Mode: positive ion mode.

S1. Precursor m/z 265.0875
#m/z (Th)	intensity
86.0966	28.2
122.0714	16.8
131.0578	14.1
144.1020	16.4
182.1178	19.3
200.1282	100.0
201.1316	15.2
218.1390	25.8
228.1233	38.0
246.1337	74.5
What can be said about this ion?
No annotation. RT 22 s.

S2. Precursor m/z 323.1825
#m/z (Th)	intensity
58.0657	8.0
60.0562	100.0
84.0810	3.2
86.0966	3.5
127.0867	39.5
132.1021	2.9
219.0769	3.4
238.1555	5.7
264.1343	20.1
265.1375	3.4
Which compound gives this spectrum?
Ion formula probably C14H23N6O3+. Estimated probability 0.58. RT 25 s.
Assigned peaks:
58.0657 = C3H8N+
127.0867 = C6H11N2O+ loss of C8H12N4O2
238.1555 = C12H20N3O2+ loss of C2H3N3O
264.1343 = C13H18N3O3+ loss of CH5N3

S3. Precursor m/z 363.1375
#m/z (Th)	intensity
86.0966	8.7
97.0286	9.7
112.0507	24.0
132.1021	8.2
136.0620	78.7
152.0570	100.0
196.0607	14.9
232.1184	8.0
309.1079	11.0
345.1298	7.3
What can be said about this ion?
Low-mass fragments fit 86.0966 C5H12N+. RT 22 s.

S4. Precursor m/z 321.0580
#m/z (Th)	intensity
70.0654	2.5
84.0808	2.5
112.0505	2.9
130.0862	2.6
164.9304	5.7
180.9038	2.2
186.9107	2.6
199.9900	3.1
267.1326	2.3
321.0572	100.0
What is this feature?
Low-mass fragments fit 112.0505 C4H6N3O+, 84.0808 C5H10N+, 70.0654 C4H8N+. Often a marker: 84.0808 (lysine or pipecolate immonium), 70.0654 (proline immonium); isomers are possible. RT 17 s.

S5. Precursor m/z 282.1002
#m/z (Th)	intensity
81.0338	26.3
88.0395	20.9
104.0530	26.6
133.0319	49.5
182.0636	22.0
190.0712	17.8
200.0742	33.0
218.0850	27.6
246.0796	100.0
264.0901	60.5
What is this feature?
Ion C10H20NO6S+, likely [M+H]+ of C10H19NO6S; structure open. Estimated probability 0.86. RT 22 s.
Structure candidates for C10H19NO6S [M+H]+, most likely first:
CSCCC(NCC(=O)C(O)C(O)CO)C(=O)O: 0.12
other: 0.88
Assigned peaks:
81.0338 = C5H5O+
88.0395 = C3H6NO2+ loss of C7H14O4S
104.0530 = C4H10NS+ loss of C6H10O6
133.0319 = C5H9O2S+ loss of C5H11NO4
182.0636 = C9H12NOS+ loss of CH8O5
190.0712 = C7H12NO5+ loss of C3H8OS
200.0742 = C9H14NO2S+ loss of CH6O4
218.0850 = C9H16NO3S+ loss of CH2O2 + H2O
246.0796 = C10H16NO4S+ loss of 2 H2O
264.0901 = C10H18NO5S+ loss of H2O

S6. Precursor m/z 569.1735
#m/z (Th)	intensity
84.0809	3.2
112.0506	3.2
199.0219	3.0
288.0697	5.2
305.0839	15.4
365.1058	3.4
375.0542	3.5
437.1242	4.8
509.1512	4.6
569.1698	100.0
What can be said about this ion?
Neutral losses: C2H4O2 to 509.1512. Low-mass fragments fit 84.0809 C5H10N+. Often a marker: 84.0809 (lysine or pipecolate immonium); isomers are possible. RT 18 s.

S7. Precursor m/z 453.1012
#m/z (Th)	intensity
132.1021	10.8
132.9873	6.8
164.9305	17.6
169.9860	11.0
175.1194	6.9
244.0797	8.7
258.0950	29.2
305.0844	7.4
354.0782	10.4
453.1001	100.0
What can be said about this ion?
No confident match or formula. RT 17 s.

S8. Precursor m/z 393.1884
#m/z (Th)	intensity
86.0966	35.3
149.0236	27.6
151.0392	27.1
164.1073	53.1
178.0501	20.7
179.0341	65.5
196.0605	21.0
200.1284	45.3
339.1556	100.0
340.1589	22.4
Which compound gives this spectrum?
Ion formula probably C16H29N2O9+. Estimated probability 0.59. RT 29 s.
Structure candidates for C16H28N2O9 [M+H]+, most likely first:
CCCCC(=O)NCC(O)C(O)C1OC(O)(C(=O)O)CC(O)C1NC(C)=O: 0.19
CCC(C)C(=O)NCC(O)C(O)C1OC(O)(C(=O)O)CC(O)C1NC(C)=O: 0.05
other: 0.76
Assigned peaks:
86.0966 = C5H12N+
149.0236 = C8H5O3+
151.0392 = C8H7O3+
164.1073 = C10H14NO+
178.0501 = C9H8NO3+
179.0341 = C9H7O4+
196.0605 = C9H10NO4+ loss of C7H19NO5
200.1284 = C10H18NO3+ loss of C6H11NO6
339.1556 = C16H23N2O6+ loss of 3 H2O

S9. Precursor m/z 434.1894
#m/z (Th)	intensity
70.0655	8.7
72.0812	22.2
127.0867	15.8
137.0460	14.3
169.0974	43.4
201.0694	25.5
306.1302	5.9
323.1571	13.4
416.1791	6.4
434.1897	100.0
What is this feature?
Ion C17H32N5O4S2+, likely [M+H]+ of C17H31N5O4S2; structure open. Class: Carboxylic acids and derivatives. Estimated probability 0.86. RT 26 s.
Assigned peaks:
70.0655 = C4H8N+
72.0812 = C4H10N+
127.0867 = C6H11N2O+
169.0974 = C8H13N2O2+
306.1302 = C12H24N3O2S2+ loss of C5H8N2O2
323.1571 = C12H27N4O2S2+ loss of C5H5NO2
416.1791 = C17H30N5O3S2+ loss of H2O
434.1897 = precursor

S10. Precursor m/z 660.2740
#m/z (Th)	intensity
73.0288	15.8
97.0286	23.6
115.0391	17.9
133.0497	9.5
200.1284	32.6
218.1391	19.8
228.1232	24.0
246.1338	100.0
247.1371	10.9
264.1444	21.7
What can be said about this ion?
Formula candidates: C26H46NO18+ 0.30. Low-mass fragments fit 115.0391 C5H7O3+, 73.0288 C3H5O2+. RT 27 s.

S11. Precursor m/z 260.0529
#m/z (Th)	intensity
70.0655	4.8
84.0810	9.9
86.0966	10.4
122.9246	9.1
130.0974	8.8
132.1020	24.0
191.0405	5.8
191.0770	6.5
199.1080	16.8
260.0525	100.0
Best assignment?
Low-mass fragments fit 70.0655 C4H8N+. Often a marker: 70.0655 (proline immonium); isomers are possible. RT 16 s.

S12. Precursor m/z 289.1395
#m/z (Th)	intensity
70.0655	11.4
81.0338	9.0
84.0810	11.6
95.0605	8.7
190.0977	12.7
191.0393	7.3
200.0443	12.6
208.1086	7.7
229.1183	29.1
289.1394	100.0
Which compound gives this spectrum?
Ion C12H21N2O6+, likely [M+H]+ of C12H20N2O6; structure open. This scan alone may not settle the call. Estimated probability 0.73. RT 19 s.
Assigned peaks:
70.0655 = C4H8N+
81.0338 = C5H5O+
84.0810 = C5H10N+
95.0605 = C5H7N2+ loss of C7H14O6
229.1183 = C10H17N2O4+ loss of C2H4O2
289.1394 = precursor

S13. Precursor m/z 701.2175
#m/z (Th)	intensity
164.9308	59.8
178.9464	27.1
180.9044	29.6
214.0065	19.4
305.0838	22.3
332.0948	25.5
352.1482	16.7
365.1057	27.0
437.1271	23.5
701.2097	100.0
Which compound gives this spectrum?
No confident match or formula. RT 17 s.

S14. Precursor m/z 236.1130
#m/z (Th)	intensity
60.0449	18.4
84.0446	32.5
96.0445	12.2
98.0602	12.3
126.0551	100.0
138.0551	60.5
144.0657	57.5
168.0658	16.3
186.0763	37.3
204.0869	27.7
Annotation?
Likely Methyl 2-acetamido-2-deoxy-glucopyranoside, COC1OC(CO)C(O)C(O)C1NC(C)=O or a close isomer (C9H17NO6, [M+H]+). Estimated probability 0.84. RT 23 s.
Structure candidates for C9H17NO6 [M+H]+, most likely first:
Methyl 2-acetamido-2-deoxy-glucopyranoside, COC1OC(CO)C(O)C(O)C1NC(C)=O: 0.30
COC1OC(CO)C(O)C(NC(C)=O)C1O: 0.04
COC1OC(C(O)CO)C(O)C1NC(C)=O: 0.03
other: 0.63
Assigned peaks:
60.0449 = C2H6NO+ loss of C7H12O5
84.0446 = C4H6NO+ loss of C5H12O5
96.0445 = C5H6NO+ loss of C4H12O5
98.0602 = C5H8NO+ loss of C4H10O5
126.0551 = C6H8NO2+ loss of C3H10O4
138.0551 = C7H8NO2+ loss of C2H10O4
144.0657 = C6H10NO3+ loss of C3H8O3
168.0658 = C8H10NO3+ loss of CH8O3
186.0763 = C8H12NO4+ loss of CH6O2
204.0869 = C8H14NO5+ loss of CH4O

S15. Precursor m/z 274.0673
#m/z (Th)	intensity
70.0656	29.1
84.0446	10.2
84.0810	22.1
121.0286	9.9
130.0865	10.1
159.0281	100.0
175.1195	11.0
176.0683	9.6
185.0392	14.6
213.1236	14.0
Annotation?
Formula candidates: C9H12N3O7+ 0.47. Low-mass fragments fit 84.0810 C5H10N+, 84.0446 C4H6NO+, 70.0656 C4H8N+. Often a marker: 84.0810 (lysine or pipecolate immonium), 70.0656 (proline immonium); isomers are possible. RT 18 s.

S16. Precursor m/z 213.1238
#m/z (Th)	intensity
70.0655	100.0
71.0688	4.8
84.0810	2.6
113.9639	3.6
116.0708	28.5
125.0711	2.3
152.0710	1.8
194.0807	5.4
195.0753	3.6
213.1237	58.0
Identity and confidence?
Likely Pro-Pro, O=C(O)C1CCCN1C(=O)C1CCCN1 or a close isomer (C10H16N2O3, [M+H]+). Estimated probability 0.73. RT 24 s.
Structure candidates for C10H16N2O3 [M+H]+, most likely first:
Pro-Pro, O=C(O)C1CCCN1C(=O)C1CCCN1: 0.73
other: 0.27
Assigned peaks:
70.0655 = C4H8N+ loss of C6H9NO3
116.0708 = C5H10NO2+ loss of C5H7NO
213.1237 = precursor

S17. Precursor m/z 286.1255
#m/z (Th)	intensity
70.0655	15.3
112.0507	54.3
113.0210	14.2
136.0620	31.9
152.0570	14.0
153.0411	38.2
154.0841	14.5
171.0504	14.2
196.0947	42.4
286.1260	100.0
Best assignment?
Ion formula probably C11H21NNaO6+. Another ion of the same compound would help confirm this. RT 26 s.

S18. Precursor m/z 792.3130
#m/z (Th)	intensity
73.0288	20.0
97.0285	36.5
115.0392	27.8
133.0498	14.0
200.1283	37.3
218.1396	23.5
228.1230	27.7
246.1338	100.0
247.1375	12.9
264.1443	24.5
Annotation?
Ion formula probably C31H54NO22+. Estimated probability 0.54. RT 29 s.
Assigned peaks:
73.0288 = C3H5O2+
97.0285 = C5H5O2+
115.0392 = C5H7O3+
133.0498 = C5H9O4+
200.1283 = C10H18NO3+
218.1396 = C10H20NO4+
228.1230 = C11H18NO4+
246.1338 = C11H20NO5+
264.1443 = C11H22NO6+

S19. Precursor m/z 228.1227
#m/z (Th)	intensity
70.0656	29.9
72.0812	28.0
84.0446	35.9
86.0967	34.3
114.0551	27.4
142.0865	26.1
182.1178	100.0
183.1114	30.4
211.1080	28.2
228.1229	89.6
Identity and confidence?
Ion C11H18NO4+, likely [M+H]+ of C11H17NO4; structure open. Class: Carboxylic acids and derivatives. Estimated probability 0.83. RT 25 s.
Assigned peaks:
70.0656 = C4H8N+ loss of C7H10O4
72.0812 = C4H10N+ loss of C7H8O4
84.0446 = C4H6NO+ loss of C7H12O3
86.0967 = C5H12N+ loss of C6H6O4
114.0551 = C5H8NO2+ loss of C6H10O2
142.0865 = C7H12NO2+ loss of C4H6O2
182.1178 = C10H16NO2+ loss of CH2O2
228.1229 = precursor

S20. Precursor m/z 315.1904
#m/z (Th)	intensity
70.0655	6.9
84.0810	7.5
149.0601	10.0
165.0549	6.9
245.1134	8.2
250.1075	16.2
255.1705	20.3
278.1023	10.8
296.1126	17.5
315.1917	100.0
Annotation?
Neutral losses: C2H4O2 to 255.1705. Low-mass fragments fit 84.0810 C5H10N+, 70.0655 C4H8N+. Often a marker: 84.0810 (lysine or pipecolate immonium), 70.0655 (proline immonium); isomers are possible. RT 27 s.

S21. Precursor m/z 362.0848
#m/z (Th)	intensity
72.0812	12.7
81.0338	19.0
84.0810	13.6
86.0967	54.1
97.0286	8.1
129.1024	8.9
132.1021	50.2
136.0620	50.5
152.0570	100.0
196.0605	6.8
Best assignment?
Ion formula probably C11H17N5O7P+. Estimated probability 0.57. RT 24 s.
Structure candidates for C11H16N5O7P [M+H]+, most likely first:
COP(=O)(O)OC1C(CO)OC(n2cnc3c(N)ncnc32)C1O: 0.30
COP(=O)(O)OCC1OC(n2cnc3c(N)ncnc32)C(O)C1O: 0.03
other: 0.67
Assigned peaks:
72.0812 = C4H10N+
81.0338 = C5H5O+
84.0810 = C5H10N+
86.0967 = C5H12N+
97.0286 = C5H5O2+
129.1024 = C6H13N2O+
132.1021 = C6H14NO2+
136.0620 = C5H6N5+
152.0570 = C5H6N5O+

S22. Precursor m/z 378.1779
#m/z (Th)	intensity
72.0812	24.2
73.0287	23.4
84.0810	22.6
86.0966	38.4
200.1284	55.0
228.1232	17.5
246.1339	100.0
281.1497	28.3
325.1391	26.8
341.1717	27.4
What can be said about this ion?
Low-mass fragments fit 86.0966 C5H12N+, 84.0810 C5H10N+, 73.0287 C3H5O2+, 72.0812 C4H10N+. Often a marker: 86.0966 (leucine or isoleucine immonium), 84.0810 (lysine or pipecolate immonium); isomers are possible. RT 28 s.

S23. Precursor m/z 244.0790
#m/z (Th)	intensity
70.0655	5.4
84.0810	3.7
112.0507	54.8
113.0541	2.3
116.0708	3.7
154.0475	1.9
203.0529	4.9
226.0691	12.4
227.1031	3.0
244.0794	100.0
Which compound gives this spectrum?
Ion C8H15NNaO6+, likely [M+Na]+ of C8H15NO6; structure open. RT 18 s.

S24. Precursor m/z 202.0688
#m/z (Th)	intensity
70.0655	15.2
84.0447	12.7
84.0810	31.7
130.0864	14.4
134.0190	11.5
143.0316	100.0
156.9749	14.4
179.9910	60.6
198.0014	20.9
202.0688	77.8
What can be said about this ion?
Ion C6H13NNaO5+, likely [M+Na]+ of C6H13NO5; structure open. Estimated probability 0.88. RT 15 s.
Structure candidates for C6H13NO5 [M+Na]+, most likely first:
Glucosamine, NC1C(O)OC(CO)C(O)C1O: 0.09
2-amino-6-(hydroxymethyl)oxane-3,4,5-triol, NC1OC(CO)C(O)C(O)C1O: 0.08
other: 0.83
Assigned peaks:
70.0655 = C4H8N+ loss of C2H5NaO5
84.0447 = C4H6NO+ loss of C2H7NaO4
84.0810 = C5H10N+ loss of CH3NaO5
143.0316 = C4H8NaO4+ loss of C2H5NO
202.0688 = precursor

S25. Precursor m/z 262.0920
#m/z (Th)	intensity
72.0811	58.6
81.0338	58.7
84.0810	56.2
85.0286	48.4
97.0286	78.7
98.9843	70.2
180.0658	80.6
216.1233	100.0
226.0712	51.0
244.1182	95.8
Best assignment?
Composition C10H16NO7+; not identified further. Estimated probability 0.94. RT 19 s.
Assigned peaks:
72.0811 = C4H10N+ loss of C6H6O7
81.0338 = C5H5O+ loss of C5H11NO6
84.0810 = C5H10N+ loss of C5H6O7
85.0286 = C4H5O2+ loss of C6H11NO5
97.0286 = C5H5O2+ loss of C5H11NO5
180.0658 = C9H10NO3+ loss of CH6O4
226.0712 = C10H12NO5+ loss of 2 H2O

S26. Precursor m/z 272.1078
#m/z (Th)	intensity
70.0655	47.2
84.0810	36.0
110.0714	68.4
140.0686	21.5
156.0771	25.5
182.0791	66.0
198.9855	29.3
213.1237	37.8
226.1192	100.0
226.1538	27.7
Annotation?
Low-mass fragments fit 84.0810 C5H10N+, 70.0655 C4H8N+. Often a marker: 84.0810 (lysine or pipecolate immonium), 70.0655 (proline immonium); isomers are possible. RT 19 s.

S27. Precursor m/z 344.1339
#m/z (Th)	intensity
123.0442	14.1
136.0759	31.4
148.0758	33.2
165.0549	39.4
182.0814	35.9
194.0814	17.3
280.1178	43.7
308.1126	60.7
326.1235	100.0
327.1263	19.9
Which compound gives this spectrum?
Likely N-Fructosyl tyrosine, O=C(O)C(Cc1ccc(O)cc1)NCC1(O)OC(CO)C(O)C1O or a close isomer (C15H21NO8, [M+H]+). Class: Carboxylic acids and derivatives. Estimated probability 0.88. RT 23 s.
Structure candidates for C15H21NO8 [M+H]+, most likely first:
N-Fructosyl tyrosine, O=C(O)C(Cc1ccc(O)cc1)NCC1(O)OC(CO)C(O)C1O: 0.27
N-(1-deoxy-fructopyranos-1-yl)-tyrosine betaine, O=C(O)C(Cc1ccc(O)cc1)NCC1(O)OCC(O)C(O)C1O: 0.15
O=C(O)C(Cc1ccc(O)cc1)NCC(=O)C(O)C(O)C(O)CO: 0.03
other: 0.55
Assigned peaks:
123.0442 = C7H7O2+
136.0759 = C8H10NO+
148.0758 = C9H10NO+ loss of C6H12O7
165.0549 = C9H9O3+ loss of C6H13NO5
182.0814 = C9H12NO3+ loss of C6H10O5
194.0814 = C10H12NO3+ loss of C5H10O5
280.1178 = C14H18NO5+ loss of CH2O2 + H2O
308.1126 = C15H18NO6+ loss of 2 H2O
326.1235 = C15H20NO7+ loss of H2O

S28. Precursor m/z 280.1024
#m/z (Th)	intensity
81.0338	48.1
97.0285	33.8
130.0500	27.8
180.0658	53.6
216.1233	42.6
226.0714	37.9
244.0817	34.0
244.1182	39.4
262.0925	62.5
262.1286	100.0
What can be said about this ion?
Ion C10H18NO8+, likely [M+H]+ of C10H17NO8; structure open. This scan alone may not settle the call. Estimated probability 0.85. RT 19 s.
Structure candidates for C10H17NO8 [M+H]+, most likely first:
O=C(O)CCC(NCC1(O)OCC(O)C1O)C(=O)O (in silico): 0.06
O=C(O)CCC(NCC(=O)C(O)C(O)CO)C(=O)O (in silico): 0.03
NC(CCC(=O)O)C(=O)OCC1OC(O)C(O)C1O: 0.03
other: 0.88
Assigned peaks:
81.0338 = C5H5O+ loss of C5H13NO7
97.0285 = C5H5O2+ loss of C5H13NO6
130.0500 = C5H8NO3+ loss of C5H10O5
180.0658 = C9H10NO3+ loss of CH8O5
226.0714 = C10H12NO5+ loss of 3 H2O
244.0817 = C10H14NO6+ loss of 2 H2O
262.0925 = C10H16NO7+ loss of H2O

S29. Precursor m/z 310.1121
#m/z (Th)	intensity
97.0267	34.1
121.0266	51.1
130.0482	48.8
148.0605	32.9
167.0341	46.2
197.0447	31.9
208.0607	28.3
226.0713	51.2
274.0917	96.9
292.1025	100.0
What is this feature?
Tentatively N-acetylneuraminate, CC(=O)NC1C(O)CC(O)(C(=O)O)OC1C(O)C(O)CO (C11H19NO9, [M+H]+). Estimated probability 0.61. RT 20 s.
Structure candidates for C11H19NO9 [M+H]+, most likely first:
N-acetylneuraminate, CC(=O)NC1C(O)CC(O)(C(=O)O)OC1C(O)C(O)CO: 0.61
Aceneuramic acid, CC(=O)NC(C(O)CC(=O)C(=O)O)C(O)C(O)C(O)CO: 0.08
CC(=O)NC(C(O)C(O)CO)C1OC(O)(C(=O)O)CC1O: 0.04
CC(=O)NC1C(O)CC2(OC1C(O)C(O)CO)OC2(O)O: 0.03
other: 0.24
Assigned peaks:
148.0605 = C5H10NO4+ loss of C6H10O5
167.0341 = C8H7O4+ loss of C3H13NO5
197.0447 = C9H9O5+ loss of C2H11NO4
208.0607 = C10H10NO4+ loss of CH10O5
226.0713 = C10H12NO5+ loss of CH8O4
274.0917 = C11H16NO7+ loss of 2 H2O
292.1025 = C11H18NO8+ loss of H2O

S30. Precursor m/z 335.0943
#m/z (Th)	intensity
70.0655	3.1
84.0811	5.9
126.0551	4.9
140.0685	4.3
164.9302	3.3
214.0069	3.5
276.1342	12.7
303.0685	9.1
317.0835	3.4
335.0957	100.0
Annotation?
Neutral losses: H2O to 317.0835, CH4O to 303.0685. Low-mass fragments fit 84.0811 C5H10N+, 70.0655 C4H8N+. Often a marker: 84.0811 (lysine or pipecolate immonium), 70.0655 (proline immonium); isomers are possible. RT 18 s.

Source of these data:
Organism or sample type: Mus musculus
Mass spectrometer: Q Exactive
This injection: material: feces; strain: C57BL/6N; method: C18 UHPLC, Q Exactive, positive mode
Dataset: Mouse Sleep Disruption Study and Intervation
